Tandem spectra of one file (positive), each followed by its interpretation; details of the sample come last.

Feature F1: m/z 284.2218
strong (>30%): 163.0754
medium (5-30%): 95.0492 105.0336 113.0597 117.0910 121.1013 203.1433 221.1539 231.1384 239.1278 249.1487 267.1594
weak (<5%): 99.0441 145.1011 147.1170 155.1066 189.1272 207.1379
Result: C16H30NO3+; most likely C16H26O3 as [M+NH4]+. No structure assigned. Much of the strong signal is not assigned to this ion. Elutes at 7.7 min.

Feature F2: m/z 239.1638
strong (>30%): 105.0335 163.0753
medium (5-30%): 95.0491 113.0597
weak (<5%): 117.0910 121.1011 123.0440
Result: C14H23O3+; most likely C14H22O3 as [M+H]+. No structure assigned. Confidence 0.84. Elutes at 7.7 min.
Peak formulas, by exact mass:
95.0491 C6H7O+ loss of C8H16O2
105.0335 C7H5O+ loss of C7H18O2
113.0597 C6H9O2+ loss of C8H14O

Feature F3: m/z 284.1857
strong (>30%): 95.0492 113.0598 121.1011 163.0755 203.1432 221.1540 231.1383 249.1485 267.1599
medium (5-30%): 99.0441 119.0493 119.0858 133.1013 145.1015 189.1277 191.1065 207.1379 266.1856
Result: C15H26NO4+; most likely C15H22O4 as [M+NH4]+. No structure assigned. Confidence 0.98. Elutes at 7.8 min.
Peak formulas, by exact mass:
95.0492 C6H7O+ loss of C9H19NO3
99.0441 C5H7O2+ loss of C10H19NO2
113.0598 C6H9O2+ loss of C9H17NO2
119.0493 C8H7O+ loss of C7H19NO3
119.0858 C9H11+ loss of C6H15NO4
121.1011 C9H13+ loss of C6H13NO4
133.1013 C10H13+ loss of C5H13NO4
145.1015 C11H13+ loss of C4H13NO4
189.1277 C13H17O+ loss of C2H9NO3
191.1065 C12H15O2+ loss of C3H11NO2
203.1432 C14H19O+ loss of CH7NO3
207.1379 C13H19O2+ loss of C2H7NO2
221.1540 C14H21O2+ loss of CH5NO2
231.1383 C15H19O2+ loss of 2 H2O + NH3
249.1485 C15H21O3+ loss of H2O + NH3
267.1599 C15H23O4+ loss of NH3

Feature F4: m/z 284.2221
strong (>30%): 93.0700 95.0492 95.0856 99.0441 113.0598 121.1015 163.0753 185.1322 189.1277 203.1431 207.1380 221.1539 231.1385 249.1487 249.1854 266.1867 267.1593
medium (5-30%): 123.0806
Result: C16H30NO3+; most likely C16H26O3 as [M+NH4]+. No structure assigned. Confidence 0.77. Elutes at 7.8 min.
Peak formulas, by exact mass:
93.0700 C7H9+ loss of C9H21NO3
95.0492 C6H7O+ loss of C10H23NO2
95.0856 C7H11+ loss of C9H19NO3
99.0441 C5H7O2+ loss of C11H23NO
113.0598 C6H9O2+ loss of C10H21NO
121.1015 C9H13+ loss of C7H17NO3
123.0806 C8H11O+ loss of C8H19NO2
185.1322 C14H17+ loss of C2H13NO3
189.1277 C13H17O+ loss of C3H13NO2
203.1431 C14H19O+ loss of C2H11NO2
207.1380 C13H19O2+ loss of C3H11NO
221.1539 C14H21O2+ loss of C2H9NO
249.1854 C16H25O2+ loss of H2O + NH3

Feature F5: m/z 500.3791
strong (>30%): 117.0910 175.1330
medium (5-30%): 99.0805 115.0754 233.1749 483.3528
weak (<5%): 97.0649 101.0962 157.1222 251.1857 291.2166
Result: [M+NH4]+ of C24H50O9, probably PPG (8), CC(O)COC(C)COC(C)COC(C)COC(C)COC(C)COC(C)COC(C)CO. Confidence 0.77. Elutes at 8.0 min.
Structure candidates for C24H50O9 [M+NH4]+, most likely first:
PPG (8), CC(O)COC(C)COC(C)COC(C)COC(C)COC(C)COC(C)COC(C)CO 0.77
OCCCOCCCOCCCOCCCOCCCOCCCOCCCOCCCO 0.05
CC(O)COC(C)COC(C)COC(C)COCC(C)OCC(C)OCC(C)OCC(C)O 0.04
other 0.14
Peak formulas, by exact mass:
99.0805 C6H11O+
115.0754 C6H11O2+
117.0910 C6H13O2+
175.1330 C9H19O3+
233.1749 C12H25O4+
483.3528 C24H51O9+ loss of NH3

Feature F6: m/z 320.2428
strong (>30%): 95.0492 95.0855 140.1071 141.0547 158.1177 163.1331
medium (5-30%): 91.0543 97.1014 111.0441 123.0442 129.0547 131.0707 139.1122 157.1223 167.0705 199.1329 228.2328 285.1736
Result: Tentative composition C16H34NO5+. This ion alone may not settle the call. Confidence 0.82. Elutes at 8.0 min.
Peak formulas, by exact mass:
91.0543 C7H7+
95.0492 C6H7O+
95.0855 C7H11+
97.1014 C7H13+
111.0441 C6H7O2+
123.0442 C7H7O2+ loss of C9H27NO3
129.0547 C6H9O3+ loss of C10H25NO2
131.0707 C6H11O3+ loss of C10H23NO2
139.1122 C9H15O+ loss of C7H19NO4
140.1071 C8H14NO+ loss of C8H20O4
141.0547 C7H9O3+ loss of C9H25NO2
157.1223 C9H17O2+ loss of C7H17NO3
158.1177 C8H16NO2+ loss of C8H18O3
163.1331 C8H19O3+ loss of C8H15NO2
167.0705 C9H11O3+ loss of C7H23NO2
228.2328 C14H30NO+ loss of C2H4O4

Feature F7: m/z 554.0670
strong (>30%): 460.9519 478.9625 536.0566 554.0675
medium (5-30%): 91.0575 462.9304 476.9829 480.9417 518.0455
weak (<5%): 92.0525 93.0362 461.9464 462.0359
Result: Neutral losses: H2O to 536.0566, 2 H2O to 518.0455. Elutes at 8.0 min.

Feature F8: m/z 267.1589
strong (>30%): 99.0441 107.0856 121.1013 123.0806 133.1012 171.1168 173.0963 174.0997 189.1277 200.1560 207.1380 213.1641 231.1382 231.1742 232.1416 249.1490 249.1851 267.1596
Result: Ion formula C15H23O4+; adduct and structure open. Confidence 1.00. Elutes at 8.0 min.
Peak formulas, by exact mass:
99.0441 C5H7O2+ loss of C10H16O2
107.0856 C8H11+ loss of C7H12O4
121.1013 C9H13+ loss of C6H10O4
123.0806 C8H11O+ loss of C7H12O3
133.1012 C10H13+ loss of C5H10O4
171.1168 C13H15+ loss of C2H8O4
173.0963 C12H13O+ loss of C3H10O3
189.1277 C13H17O+ loss of C2H6O3
207.1380 C13H19O2+ loss of C2H4O2
231.1382 C15H19O2+ loss of 2 H2O
249.1490 C15H21O3+ loss of H2O
267.1596 C15H23O4+ (precursor)

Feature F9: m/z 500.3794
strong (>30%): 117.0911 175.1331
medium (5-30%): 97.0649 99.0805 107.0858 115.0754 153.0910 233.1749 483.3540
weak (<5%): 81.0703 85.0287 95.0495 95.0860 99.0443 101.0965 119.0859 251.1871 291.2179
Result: [M+NH4]+ of C24H50O9, probably PPG (8), CC(O)COC(C)COC(C)COC(C)COC(C)COC(C)COC(C)COC(C)CO. Confidence 0.74. Elutes at 8.1 min.
Structure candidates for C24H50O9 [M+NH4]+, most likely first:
PPG (8), CC(O)COC(C)COC(C)COC(C)COC(C)COC(C)COC(C)COC(C)CO 0.74
OCCCOCCCOCCCOCCCOCCCOCCCOCCCOCCCO 0.05
CC(O)COC(C)COC(C)COC(C)COCC(C)OCC(C)OCC(C)OCC(C)O 0.04
other 0.17
Peak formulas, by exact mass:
81.0703 C6H9+
95.0495 C6H7O+
95.0860 C7H11+
97.0649 C6H9O+
99.0805 C6H11O+
101.0965 C6H13O+
107.0858 C8H11+
115.0754 C6H11O2+
117.0911 C6H13O2+
119.0859 C9H11+
153.0910 C9H13O2+
175.1331 C9H19O3+
233.1749 C12H25O4+
483.3540 C24H51O9+ loss of NH3

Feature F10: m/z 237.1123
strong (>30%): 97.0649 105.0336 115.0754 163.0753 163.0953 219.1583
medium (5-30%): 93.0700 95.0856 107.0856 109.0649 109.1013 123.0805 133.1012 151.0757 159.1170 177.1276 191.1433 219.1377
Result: Tentative composition C13H17O4+. Confidence 0.75. Elutes at 8.2 min.
Peak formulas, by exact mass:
93.0700 C7H9+ loss of C6H8O4
95.0856 C7H11+ loss of C6H6O4
97.0649 C6H9O+ loss of C7H8O3
105.0336 C7H5O+ loss of C6H12O3
107.0856 C8H11+ loss of C5H6O4
109.0649 C7H9O+ loss of C6H8O3
109.1013 C8H13+ loss of C5H4O4
115.0754 C6H11O2+ loss of C7H6O2
123.0805 C8H11O+ loss of C5H6O3
133.1012 C10H13+ loss of C3H4O4
151.0757 C9H11O2+ loss of C4H6O2
159.1170 C12H15+ loss of CH2O4
163.0753 C10H11O2+ loss of C3H6O2

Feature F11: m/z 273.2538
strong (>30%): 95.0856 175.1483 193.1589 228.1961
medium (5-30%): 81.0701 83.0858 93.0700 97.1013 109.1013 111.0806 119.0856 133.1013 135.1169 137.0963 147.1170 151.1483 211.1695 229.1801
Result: Neutral losses: C2H7N to 228.1961. By mass alone: 151.1483 C11H19+, 109.1013 C8H13+, 97.1013 C7H13+, 95.0856 C7H11+, 83.0858 C6H11+, 81.0701 C6H9+. Candidate ion formulas, none certain: C15H33N2O2+, score 0.15. Elutes at 8.2 min.

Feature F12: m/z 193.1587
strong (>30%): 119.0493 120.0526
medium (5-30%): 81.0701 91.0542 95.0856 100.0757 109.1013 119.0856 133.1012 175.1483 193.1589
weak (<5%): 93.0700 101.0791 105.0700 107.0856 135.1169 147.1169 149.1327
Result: Ion formula C13H21O+; adduct and structure open. May be an in-source fragment. Elutes at 8.4 min.

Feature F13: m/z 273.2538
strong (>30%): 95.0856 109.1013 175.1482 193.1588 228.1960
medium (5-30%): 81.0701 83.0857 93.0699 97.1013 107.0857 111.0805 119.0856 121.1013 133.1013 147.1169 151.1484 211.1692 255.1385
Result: Neutral losses: C2H7N to 228.1960. By mass alone: 151.1484 C11H19+, 109.1013 C8H13+, 97.1013 C7H13+, 95.0856 C7H11+, 83.0857 C6H11+, 81.0701 C6H9+. Candidate ion formulas, none certain: C15H33N2O2+, score 0.17. Elutes at 8.4 min.

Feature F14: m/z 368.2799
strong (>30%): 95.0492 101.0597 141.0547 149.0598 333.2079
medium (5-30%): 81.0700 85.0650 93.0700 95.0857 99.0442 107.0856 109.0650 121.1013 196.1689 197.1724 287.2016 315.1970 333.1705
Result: C21H38NO4+; most likely C21H34O4 as [M+NH4]+. No structure assigned. Confidence 0.80. Elutes at 8.5 min.
Peak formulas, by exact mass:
81.0700 C6H9+
85.0650 C5H9O+
93.0700 C7H9+
95.0492 C6H7O+
95.0857 C7H11+
99.0442 C5H7O2+
101.0597 C5H9O2+
107.0856 C8H11+
109.0650 C7H9O+
121.1013 C9H13+
141.0547 C7H9O3+
149.0598 C9H9O2+
196.1689 C12H22NO+ loss of C9H16O3
287.2016 C19H27O2+ loss of C2H11NO2

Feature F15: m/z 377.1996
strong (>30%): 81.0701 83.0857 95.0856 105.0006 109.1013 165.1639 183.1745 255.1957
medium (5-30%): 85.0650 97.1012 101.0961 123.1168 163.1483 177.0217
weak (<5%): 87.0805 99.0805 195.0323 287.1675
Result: By mass alone: 165.1639 C12H21+, 163.1483 C12H19+, 123.1168 C9H15+, 109.1013 C8H13+, 101.0961 C6H13O+, 97.1012 C7H13+, 95.0856 C7H11+, 85.0650 C5H9O+, 83.0857 C6H11+, 81.0701 C6H9+. Candidate ion formulas, none certain: C18H33O6S+, score 0.39. Elutes at 8.5 min.

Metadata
Source given for the study: environmental samples
Acquired on: Q Exactive
Study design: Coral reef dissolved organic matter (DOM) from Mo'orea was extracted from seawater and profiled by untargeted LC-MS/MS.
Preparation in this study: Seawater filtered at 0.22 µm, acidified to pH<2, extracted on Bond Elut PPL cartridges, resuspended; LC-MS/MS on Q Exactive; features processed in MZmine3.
Material: seawater DOM (PPL extract)
Setting: coral reef, Mo'orea
Method: Q Exactive LC-MS/MS, PPL extract
Dataset: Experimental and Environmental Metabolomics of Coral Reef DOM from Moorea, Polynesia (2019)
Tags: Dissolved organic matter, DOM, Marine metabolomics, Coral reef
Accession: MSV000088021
